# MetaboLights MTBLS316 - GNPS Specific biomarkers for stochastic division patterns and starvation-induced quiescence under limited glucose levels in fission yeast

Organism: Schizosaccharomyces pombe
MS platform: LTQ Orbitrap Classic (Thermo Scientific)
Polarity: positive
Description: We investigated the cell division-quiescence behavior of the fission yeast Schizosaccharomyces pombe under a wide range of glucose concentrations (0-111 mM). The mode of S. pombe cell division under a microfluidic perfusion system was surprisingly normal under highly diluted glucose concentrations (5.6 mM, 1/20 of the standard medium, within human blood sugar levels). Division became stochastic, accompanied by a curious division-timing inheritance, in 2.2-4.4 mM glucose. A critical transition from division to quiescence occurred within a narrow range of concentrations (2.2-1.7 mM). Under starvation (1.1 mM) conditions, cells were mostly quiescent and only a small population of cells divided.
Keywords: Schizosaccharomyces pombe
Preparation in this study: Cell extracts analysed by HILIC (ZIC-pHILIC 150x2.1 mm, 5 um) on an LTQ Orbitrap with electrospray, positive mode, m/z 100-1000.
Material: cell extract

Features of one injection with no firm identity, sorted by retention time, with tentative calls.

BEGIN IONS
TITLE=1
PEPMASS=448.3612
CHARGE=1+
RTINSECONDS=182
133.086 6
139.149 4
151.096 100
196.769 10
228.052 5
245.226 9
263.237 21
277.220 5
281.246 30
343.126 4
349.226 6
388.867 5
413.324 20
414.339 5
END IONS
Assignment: Neutral losses: H2O + NH3 to 413.324. By mass alone: 133.086 C6H13O3+. Candidate ion formulas, none certain: C24H50NO6+ (42% of fragment height). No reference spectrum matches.

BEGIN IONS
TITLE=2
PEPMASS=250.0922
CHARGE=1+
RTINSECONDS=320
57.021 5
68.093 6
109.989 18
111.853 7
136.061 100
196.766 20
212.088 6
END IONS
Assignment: Candidate ion formulas, none certain: C9H16NO7+ (52% of fragment height). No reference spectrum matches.

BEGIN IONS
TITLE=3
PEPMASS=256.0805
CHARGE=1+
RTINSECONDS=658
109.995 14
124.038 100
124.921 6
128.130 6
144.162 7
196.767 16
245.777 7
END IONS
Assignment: Neutral losses: C5H8O4 to 124.038. Candidate ion formulas, none certain: C11H14NO6+ (36% of fragment height). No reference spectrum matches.

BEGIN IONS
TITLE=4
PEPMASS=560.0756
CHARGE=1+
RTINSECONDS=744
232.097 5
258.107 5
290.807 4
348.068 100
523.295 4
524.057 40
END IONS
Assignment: Tentatively 1-(5-phospho-ribosyl)-5'-AMP, N=c1c2ncn(C3OC(COP(=O)(O)O)C(O)C3O)c2ncn1C1OC(COP(=O)(O)O)C(O)C1O (C15H23N5O14P2, [M+H]+). Likely class: Purine nucleotides. Estimated probability 0.60.
Ranked candidates for C15H23N5O14P2 [M+H]+: 1-(5-phospho-ribosyl)-5'-AMP, N=c1c2ncn(C3OC(COP(=O)(O)O)C(O)C3O)c2ncn1C1OC(COP(=O)(O)O)C(O)C1O: 60%; none of these: 40%
Assigned peaks: 258.107: C10H16N3O5+; 524.057: C15H20N5O12P2+ loss of 2 H2O

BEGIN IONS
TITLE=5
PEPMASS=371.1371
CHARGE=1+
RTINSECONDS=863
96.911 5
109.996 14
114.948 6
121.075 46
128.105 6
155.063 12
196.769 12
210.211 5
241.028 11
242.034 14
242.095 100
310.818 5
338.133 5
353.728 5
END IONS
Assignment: Neutral losses: C5H7NO3 to 242.095. By mass alone: 121.075 C7H9N2+. No confident formula. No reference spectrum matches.

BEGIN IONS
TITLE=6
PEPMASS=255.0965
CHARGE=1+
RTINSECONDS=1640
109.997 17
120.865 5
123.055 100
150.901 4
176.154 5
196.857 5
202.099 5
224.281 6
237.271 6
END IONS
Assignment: Composition C11H15N2O5+; not identified further. This scan alone may not settle the call. Estimated probability 0.97.
Assigned peaks: 123.055: C6H7N2O+ loss of C5H8O4
